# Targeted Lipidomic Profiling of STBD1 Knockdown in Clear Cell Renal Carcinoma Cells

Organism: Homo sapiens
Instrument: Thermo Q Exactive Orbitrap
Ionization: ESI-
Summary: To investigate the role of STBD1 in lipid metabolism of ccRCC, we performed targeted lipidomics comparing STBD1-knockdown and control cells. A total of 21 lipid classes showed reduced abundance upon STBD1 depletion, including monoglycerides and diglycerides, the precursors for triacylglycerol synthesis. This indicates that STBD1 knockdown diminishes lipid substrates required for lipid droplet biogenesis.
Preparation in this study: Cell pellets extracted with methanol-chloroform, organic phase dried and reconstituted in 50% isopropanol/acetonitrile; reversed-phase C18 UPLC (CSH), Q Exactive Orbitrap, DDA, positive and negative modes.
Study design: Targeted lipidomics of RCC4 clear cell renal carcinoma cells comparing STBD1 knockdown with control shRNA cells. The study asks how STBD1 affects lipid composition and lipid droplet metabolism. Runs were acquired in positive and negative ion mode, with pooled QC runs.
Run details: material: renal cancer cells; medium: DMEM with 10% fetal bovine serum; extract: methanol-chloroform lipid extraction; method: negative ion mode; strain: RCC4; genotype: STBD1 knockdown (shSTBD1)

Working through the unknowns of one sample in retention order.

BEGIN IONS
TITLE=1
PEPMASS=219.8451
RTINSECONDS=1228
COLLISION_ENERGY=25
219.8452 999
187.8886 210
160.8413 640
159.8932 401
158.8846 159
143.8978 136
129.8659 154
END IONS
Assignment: Reads as inorganic or metal-containing ion. (p = 0.80) The spectrum may be mixed.

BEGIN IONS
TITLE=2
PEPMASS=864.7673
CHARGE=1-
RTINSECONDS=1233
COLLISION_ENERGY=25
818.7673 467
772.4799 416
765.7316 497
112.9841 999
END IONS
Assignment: Best ion formula, uncertain: C53H102NO7-. Some main peaks are unassigned, so the spectrum may be mixed.

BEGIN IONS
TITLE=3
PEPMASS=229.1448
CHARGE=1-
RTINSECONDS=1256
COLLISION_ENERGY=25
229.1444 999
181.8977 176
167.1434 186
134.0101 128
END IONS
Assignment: C12H21O4-; most likely C12H22O4 as [M-H]-. No structure assigned.

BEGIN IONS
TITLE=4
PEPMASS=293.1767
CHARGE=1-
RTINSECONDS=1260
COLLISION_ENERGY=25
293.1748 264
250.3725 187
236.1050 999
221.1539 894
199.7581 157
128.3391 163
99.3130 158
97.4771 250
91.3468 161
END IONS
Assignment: C17H25O4-; most likely C17H26O4 as [M-H]-. No structure assigned. (p = 0.96).
Assigned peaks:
293.1748 C17H25O4- (precursor)
236.1050 C13H16O4-•
221.1539 C14H21O2- (C3H4O2 lost)

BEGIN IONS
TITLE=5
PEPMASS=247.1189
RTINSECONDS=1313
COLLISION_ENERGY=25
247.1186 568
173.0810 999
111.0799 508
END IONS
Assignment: Best ion formula, uncertain: C11H19O6-. This scan alone may not settle the call. (p = 0.86).
Assigned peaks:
247.1186 C11H19O6- (precursor)
173.0810 C8H13O4- (C3H6O2 lost)

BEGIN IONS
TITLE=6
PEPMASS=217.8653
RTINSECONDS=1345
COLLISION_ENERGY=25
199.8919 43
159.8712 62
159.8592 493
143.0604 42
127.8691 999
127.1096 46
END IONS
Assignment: Reads as inorganic or metal-containing ion. (p = 0.65)

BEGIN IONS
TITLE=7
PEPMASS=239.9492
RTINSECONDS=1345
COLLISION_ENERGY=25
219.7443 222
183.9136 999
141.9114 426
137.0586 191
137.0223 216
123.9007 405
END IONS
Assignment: Reads as inorganic or metal-containing ion. (p = 0.80)

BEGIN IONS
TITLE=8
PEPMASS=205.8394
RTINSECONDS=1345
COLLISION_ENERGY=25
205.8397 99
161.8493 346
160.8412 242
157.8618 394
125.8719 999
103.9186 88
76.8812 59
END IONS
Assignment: Reads as inorganic or metal-containing ion. (p = 0.80)

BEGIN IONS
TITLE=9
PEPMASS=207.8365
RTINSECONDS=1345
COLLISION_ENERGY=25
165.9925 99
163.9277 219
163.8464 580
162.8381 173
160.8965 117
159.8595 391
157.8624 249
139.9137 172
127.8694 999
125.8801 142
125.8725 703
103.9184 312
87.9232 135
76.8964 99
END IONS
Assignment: Reads as inorganic or metal-containing ion. (p = 0.80)

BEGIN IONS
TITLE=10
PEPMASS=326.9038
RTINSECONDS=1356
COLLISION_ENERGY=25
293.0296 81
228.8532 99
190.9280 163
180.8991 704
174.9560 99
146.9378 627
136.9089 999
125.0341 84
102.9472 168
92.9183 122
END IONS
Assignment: Reads as inorganic or metal-containing ion. (p = 0.80) The spectrum may be mixed.

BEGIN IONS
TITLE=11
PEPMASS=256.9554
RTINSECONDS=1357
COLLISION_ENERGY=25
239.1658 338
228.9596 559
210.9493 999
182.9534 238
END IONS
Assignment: Reads as inorganic or metal-containing ion. (p = 0.80) The spectrum may be mixed.

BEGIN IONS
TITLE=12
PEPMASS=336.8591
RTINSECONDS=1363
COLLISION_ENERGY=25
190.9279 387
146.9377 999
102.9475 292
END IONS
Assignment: Reads as inorganic or metal-containing ion. (p = 0.80)

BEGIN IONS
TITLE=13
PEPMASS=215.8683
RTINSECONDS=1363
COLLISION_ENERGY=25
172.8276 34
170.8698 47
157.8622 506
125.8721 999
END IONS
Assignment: Reads as inorganic or metal-containing ion. (p = 0.80)

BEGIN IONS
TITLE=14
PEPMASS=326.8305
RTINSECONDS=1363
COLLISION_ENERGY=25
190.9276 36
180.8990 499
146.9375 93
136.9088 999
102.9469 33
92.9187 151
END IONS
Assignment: Reads as inorganic or metal-containing ion. (p = 0.80) The spectrum may be mixed.

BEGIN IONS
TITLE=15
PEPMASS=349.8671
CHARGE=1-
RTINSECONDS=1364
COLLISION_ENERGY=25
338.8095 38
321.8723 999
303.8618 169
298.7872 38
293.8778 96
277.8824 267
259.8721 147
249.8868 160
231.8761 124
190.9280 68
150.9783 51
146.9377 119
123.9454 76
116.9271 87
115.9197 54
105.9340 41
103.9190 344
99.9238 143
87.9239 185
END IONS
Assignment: Reads as inorganic or metal-containing ion. (p = 0.80)

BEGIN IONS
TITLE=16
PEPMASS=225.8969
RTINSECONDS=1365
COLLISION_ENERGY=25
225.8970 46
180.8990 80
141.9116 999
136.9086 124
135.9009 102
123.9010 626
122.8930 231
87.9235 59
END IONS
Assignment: Reads as inorganic or metal-containing ion. (p = 0.80)
